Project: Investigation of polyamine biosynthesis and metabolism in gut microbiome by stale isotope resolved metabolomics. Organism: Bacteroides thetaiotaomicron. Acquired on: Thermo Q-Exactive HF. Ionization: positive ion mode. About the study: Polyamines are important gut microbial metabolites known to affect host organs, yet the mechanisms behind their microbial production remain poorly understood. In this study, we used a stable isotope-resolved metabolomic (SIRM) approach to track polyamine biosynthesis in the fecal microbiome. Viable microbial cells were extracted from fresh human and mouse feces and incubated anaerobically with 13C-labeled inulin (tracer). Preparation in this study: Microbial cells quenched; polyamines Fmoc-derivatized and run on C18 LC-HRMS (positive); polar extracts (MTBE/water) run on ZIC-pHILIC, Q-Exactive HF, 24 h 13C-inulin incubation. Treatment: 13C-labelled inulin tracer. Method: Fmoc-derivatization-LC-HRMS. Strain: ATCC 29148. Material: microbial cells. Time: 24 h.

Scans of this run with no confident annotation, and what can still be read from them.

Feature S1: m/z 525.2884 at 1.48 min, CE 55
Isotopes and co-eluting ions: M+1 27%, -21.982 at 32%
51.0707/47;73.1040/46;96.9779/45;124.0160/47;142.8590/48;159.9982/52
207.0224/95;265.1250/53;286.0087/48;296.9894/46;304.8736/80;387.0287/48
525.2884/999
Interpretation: Best ion formula, uncertain: C22H46NaO12+. Another ion of the same compound would help confirm this.

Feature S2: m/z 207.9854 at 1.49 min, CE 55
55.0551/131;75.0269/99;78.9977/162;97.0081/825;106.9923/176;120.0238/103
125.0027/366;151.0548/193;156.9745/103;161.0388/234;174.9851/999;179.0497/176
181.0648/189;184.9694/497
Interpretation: Likely inorganic or metal-containing ion. This scan alone may not settle the call.

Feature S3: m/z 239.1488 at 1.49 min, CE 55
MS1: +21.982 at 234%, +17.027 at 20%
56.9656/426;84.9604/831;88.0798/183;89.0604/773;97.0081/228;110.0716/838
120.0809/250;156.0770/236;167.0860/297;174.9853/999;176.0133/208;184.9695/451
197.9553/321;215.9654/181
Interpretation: Small ions: 156.0770 C6H10N3O2+, 120.0809 C8H10N+, 110.0716 C5H8N3+, 89.0604 C4H9O2+. Possible markers: 120.0809 (phenylalanine immonium), 110.0716 (histidine immonium), 89.0604 (polyethylene glycol unit).

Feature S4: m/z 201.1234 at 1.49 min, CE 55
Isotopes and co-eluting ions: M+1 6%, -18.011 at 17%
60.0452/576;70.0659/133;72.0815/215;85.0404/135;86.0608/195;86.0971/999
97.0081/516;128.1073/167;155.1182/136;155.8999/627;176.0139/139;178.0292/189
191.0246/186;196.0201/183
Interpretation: Likely formula C9H16N2O3 ([M+H]+, ion C9H17N2O3+).
Peak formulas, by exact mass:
- 60.0452 C2H6NO+
- 70.0659 C4H8N+
- 72.0815 C4H10N+
- 85.0404 C3H5N2O+
- 86.0608 C4H8NO+
- 86.0971 C5H12N+
- 128.1073 C7H14NO+ loss of C2H3NO2
- 155.1182 C8H15N2O+ loss of CH2O2
Candidates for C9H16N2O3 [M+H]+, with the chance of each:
- CC(C)CC1N=C(O)C(CO)N=C1O, p=0.43
- Cyclo-(Ile-Ser), CCC(C)C1NC(=O)C(CO)NC1=O, p=0.05
- none of these, p=0.52

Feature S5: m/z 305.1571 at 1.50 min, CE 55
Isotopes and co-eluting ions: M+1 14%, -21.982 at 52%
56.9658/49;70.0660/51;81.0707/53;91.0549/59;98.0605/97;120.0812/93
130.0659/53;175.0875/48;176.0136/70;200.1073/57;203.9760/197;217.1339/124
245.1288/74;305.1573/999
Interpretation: Small ions: 120.0812 C8H10N+, 98.0605 C5H8NO+, 91.0549 C7H7+, 81.0707 C6H9+. Possible markers: 120.0812 (phenylalanine immonium), 91.0549 (benzyl or tropylium).

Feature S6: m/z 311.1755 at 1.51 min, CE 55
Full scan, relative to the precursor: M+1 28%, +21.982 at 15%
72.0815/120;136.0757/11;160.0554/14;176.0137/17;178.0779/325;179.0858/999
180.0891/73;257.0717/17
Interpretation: Tentatively NCCCCNC(=O)OCC1c2ccccc2-c2ccccc21 or a related isomer (C19H22N2O2, [M+H]+). Class: Fluorenes.
Peak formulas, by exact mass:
- 72.0815 C4H10N+
- 178.0779 C14H10+•
- 179.0858 C14H11+
Candidates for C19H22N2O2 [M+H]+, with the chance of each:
- NCCCCNC(=O)OCC1c2ccccc2-c2ccccc21, p=0.46
- none of these, p=0.54

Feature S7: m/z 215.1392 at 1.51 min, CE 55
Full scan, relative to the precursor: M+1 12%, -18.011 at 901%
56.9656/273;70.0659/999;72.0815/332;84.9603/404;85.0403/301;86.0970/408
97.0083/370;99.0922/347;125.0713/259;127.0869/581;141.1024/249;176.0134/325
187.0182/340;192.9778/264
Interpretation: Best ion formula, uncertain: C10H19N2O3+. Much of the strong signal is not assigned to this ion.

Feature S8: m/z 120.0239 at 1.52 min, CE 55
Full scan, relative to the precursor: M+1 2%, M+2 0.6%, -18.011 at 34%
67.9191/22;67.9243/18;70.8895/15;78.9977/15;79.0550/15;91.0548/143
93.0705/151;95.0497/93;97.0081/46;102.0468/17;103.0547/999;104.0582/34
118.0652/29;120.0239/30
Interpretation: Not annotated.

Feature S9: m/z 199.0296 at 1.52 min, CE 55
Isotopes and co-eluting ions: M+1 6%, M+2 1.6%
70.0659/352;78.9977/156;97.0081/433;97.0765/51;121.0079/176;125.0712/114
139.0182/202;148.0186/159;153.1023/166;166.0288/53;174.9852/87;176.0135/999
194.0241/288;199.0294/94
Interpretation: Unknown.

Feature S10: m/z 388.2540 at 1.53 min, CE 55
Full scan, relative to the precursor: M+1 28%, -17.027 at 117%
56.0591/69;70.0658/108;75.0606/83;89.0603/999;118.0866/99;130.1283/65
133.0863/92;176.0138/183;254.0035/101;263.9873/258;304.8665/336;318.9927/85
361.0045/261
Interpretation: Likely Octaethylene glycol, OCCOCCOCCOCCOCCOCCOCCOCCO (C16H34O9, [M+NH4]+).

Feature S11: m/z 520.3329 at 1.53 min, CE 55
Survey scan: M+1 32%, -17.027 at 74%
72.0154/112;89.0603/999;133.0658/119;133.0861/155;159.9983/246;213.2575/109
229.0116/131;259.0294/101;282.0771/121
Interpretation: Likely undecaethylene glycol, OCCOCCOCCOCCOCCOCCOCCOCCOCCOCCOCCO (C22H46O12, [M+NH4]+). Class: Organooxygen compounds.
Peak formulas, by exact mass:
- 89.0603 C4H9O2+ from *CCOCCO
- 133.0658 C9H9O+
- 133.0861 C6H13O3+ from *CCOCCOCCO
- 213.2575 C15H33+
Candidates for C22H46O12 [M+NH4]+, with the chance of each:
- undecaethylene glycol, OCCOCCOCCOCCOCCOCCOCCOCCOCCOCCOCCO, p=0.84
- none of these, p=0.16

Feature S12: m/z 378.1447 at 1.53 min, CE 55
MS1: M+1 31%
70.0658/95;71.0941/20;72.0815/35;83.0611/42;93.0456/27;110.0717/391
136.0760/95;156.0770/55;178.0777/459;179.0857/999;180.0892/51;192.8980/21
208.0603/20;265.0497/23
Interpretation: Tentatively O=C(NC(Cc1cnc[nH]1)C(=O)O)OCC1c2ccccc2-c2ccccc21 or a related isomer (C21H19N3O4, [M+H]+).
Peak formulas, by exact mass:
- 70.0658 C4H8N+
- 83.0611 C4H7N2+
- 110.0717 C5H8N3+
- 136.0760 C8H10NO+
- 156.0770 C6H10N3O2+
- 178.0777 C14H10+•
- 179.0857 C14H11+
Candidates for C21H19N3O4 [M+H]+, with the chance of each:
- O=C(NC(Cc1cnc[nH]1)C(=O)O)OCC1c2ccccc2-c2ccccc21, p=0.35
- NC(Cc1cnc[nH]1)(C(=O)O)C(=O)OCC1c2ccccc2-c2ccccc21, p=0.04
- O=C(NC(Cc1ccn[nH]1)C(=O)O)OCC1c2ccccc2-c2ccccc21, p=0.04
- O=C(NC(Cn1cccn1)C(=O)O)OCC1c2ccccc2-c2ccccc21, p=0.03
- none of these, p=0.54

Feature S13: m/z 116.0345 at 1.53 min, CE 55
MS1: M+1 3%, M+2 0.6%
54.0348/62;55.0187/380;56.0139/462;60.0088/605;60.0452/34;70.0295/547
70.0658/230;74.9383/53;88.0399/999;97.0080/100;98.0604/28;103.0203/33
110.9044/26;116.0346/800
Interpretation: Likely formula C4H5NO3 ([M+H]+, ion C4H6NO3+).
Peak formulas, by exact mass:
- 54.0348 C3H4N+ loss of CH2O3
- 55.0187 C3H3O+ loss of CH3NO2
- 56.0139 C2H2NO+ loss of C2H4O2
- 60.0088 CH2NO2+ loss of C3H4O
- 70.0295 C3H4NO+ loss of CH2O2
- 88.0399 C3H6NO2+ loss of CO
- 116.0346 precursor
Candidates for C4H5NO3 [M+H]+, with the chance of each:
- N-Hydroxysuccinimide, O=C1CCC(=O)N1O, p=0.27
- none of these, p=0.73

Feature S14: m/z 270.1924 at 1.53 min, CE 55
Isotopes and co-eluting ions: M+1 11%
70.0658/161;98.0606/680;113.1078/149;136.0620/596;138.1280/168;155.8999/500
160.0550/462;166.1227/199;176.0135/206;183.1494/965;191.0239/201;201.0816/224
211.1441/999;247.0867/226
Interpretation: Likely formula C12H23N5O2 ([M+H]+, ion C12H24N5O2+).
Peak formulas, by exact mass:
- 70.0658 C4H8N+
- 98.0606 C5H8NO+
- 113.1078 C6H13N2+
- 136.0620 C5H6N5+
- 138.1280 C9H16N+
- 166.1227 C10H16NO+
- 183.1494 C10H19N2O+ loss of C2H5N3O
- 211.1441 C11H19N2O2+ loss of CH5N3
Candidates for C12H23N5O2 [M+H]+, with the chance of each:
- cyclo(L-Leu-Arg), CC(C)CC1NC(=O)C(CCCNC(=N)N)NC1=O, p=0.38
- CCC(C)C1NC(=O)C(CCCNC(=N)N)NC1=O (in silico), p=0.05
- none of these, p=0.57

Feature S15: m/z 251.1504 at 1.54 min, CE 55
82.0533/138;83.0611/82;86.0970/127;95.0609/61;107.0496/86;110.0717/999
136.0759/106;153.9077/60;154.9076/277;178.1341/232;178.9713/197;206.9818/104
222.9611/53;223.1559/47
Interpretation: Likely formula C12H18N4O2 ([M+H]+, ion C12H19N4O2+). Class: Carboxylic acids and derivatives.
Peak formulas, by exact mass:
- 83.0611 C4H7N2+
- 86.0970 C5H12N+
- 95.0609 C5H7N2+
- 107.0496 C7H7O+
- 110.0717 C5H8N3+
- 136.0759 C8H10NO+
- 178.1341 C10H16N3+ loss of C2H3NO2
- 223.1559 C11H19N4O+ loss of CO
Candidates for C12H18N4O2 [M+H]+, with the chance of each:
- Cyclo(histidyl-leucyl), CC(C)CC1NC(=O)C(Cc2cnc[nH]2)NC1=O, p=0.13
- none of these, p=0.87

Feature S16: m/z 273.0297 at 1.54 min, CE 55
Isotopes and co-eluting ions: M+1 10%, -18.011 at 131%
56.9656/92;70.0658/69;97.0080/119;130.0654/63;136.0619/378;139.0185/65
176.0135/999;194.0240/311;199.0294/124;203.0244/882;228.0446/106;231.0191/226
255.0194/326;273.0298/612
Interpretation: Losses from the precursor: H2O to 255.0194, C2H2O to 231.0191, C2H2O3 to 199.0294. Small ions: 70.0658 C4H8N+.

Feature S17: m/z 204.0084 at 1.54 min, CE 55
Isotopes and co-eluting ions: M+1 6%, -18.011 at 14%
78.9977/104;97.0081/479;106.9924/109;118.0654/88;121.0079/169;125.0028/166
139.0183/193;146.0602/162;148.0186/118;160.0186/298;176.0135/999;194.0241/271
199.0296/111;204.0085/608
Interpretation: Losses from the precursor: CO to 176.0135, CO2 to 160.0186.

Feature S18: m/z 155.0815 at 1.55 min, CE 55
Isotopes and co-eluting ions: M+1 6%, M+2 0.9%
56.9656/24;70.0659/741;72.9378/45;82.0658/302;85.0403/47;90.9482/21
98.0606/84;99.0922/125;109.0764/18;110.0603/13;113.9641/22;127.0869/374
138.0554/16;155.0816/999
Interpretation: Likely Cyclo-prolylglycine, O=C1NCC(=O)N2CCCC12 or a close isomer (C7H10N2O2, [M+H]+).
Peak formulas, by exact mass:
- 70.0659 C4H8N+ loss of C3H3NO2
- 82.0658 C5H8N+ loss of C2H3NO2
- 85.0403 C3H5N2O+ loss of C4H6O
- 98.0606 C5H8NO+ loss of C2H3NO
- 99.0922 C5H11N2+ loss of C2O2
- 127.0869 C6H11N2O+ loss of CO
- 155.0816 precursor
Candidates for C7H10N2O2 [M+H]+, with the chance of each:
- Cyclo-prolylglycine, O=C1NCC(=O)N2CCCC12, p=0.76
- none of these, p=0.24

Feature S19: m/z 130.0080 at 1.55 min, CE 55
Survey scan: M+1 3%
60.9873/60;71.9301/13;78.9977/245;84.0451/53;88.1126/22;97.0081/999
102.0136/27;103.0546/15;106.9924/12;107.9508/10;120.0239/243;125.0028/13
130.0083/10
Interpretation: Likely aluminium adduct ion: AlC3H5NO3+.

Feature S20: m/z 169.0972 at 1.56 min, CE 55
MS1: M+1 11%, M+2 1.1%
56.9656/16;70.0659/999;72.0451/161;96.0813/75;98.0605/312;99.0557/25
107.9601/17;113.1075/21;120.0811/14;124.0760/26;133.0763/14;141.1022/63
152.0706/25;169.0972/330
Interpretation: Likely Cyclo(-Ala-Pro), CC1N=C(O)C2CCCN2C1=O (C8H12N2O2, [M+H]+). Class: Carboxylic acids and derivatives.
Peak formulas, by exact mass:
- 70.0659 C4H8N+ pyrrolinium (proline/pyrrolidine immonium)
- 72.0451 C3H6NO+ loss of C5H7NO
- 96.0813 C6H10N+ loss of C2H3NO2
- 98.0605 C5H8NO+ loss of C3H5NO
- 141.1022 C7H13N2O+ loss of CO
- 169.0972 precursor
Candidates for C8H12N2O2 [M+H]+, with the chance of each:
- Cyclo(-Ala-Pro), CC1N=C(O)C2CCCN2C1=O, p=0.71
- none of these, p=0.29

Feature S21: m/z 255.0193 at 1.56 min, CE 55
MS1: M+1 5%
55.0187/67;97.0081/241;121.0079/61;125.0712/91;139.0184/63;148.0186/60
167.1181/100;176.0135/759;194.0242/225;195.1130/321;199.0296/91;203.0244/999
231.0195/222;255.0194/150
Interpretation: No annotation.

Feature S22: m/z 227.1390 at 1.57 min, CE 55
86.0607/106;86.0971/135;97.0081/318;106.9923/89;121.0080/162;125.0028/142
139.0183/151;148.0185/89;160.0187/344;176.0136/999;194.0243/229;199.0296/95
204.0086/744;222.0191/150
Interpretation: Likely formula C11H18N2O3 ([M+H]+, ion C11H19N2O3+). Much of the strong signal is not assigned to this ion. The spectrum may be mixed.

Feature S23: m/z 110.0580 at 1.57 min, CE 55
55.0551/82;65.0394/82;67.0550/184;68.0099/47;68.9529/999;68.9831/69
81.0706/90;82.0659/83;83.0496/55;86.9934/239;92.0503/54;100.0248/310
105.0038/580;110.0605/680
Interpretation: Best ion formula, uncertain: C6H8NO+. Much of the strong signal is not assigned to this ion. The spectrum may be mixed.

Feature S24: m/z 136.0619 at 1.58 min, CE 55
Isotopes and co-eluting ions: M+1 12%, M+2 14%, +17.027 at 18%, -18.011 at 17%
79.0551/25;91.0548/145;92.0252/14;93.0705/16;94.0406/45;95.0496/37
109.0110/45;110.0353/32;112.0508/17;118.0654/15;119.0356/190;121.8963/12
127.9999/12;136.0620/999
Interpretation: The ion is C5H6N5+.

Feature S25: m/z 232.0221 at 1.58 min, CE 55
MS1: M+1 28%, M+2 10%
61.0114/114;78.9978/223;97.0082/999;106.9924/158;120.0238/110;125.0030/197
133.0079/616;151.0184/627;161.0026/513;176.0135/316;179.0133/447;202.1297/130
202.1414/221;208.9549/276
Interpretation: Not annotated.

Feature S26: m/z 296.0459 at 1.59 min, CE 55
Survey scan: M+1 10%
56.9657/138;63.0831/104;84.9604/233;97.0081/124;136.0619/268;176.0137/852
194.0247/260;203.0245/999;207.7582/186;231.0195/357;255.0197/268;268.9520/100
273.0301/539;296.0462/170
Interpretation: Small ions: 136.0619 C5H6N5+. Possible markers: 136.0619 (protonated adenine).

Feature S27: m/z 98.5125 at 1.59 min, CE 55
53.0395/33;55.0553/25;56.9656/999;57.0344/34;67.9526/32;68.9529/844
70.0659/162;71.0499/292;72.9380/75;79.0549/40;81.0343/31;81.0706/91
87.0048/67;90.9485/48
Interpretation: No annotation. The spectrum may be mixed.

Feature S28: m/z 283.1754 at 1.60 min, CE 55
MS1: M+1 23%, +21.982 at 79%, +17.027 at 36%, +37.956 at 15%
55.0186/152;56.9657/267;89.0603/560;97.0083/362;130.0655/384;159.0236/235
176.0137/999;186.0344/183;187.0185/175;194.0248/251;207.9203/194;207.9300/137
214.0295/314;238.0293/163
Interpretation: Best ion formula, uncertain: C12H27O7+. This scan alone may not settle the call. Much of the strong signal is not assigned to this ion.

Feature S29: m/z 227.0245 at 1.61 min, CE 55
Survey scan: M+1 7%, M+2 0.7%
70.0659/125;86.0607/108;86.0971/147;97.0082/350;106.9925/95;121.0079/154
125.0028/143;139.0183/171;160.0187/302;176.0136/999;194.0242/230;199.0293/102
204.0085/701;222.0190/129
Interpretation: Losses from the precursor: CO to 199.0293.
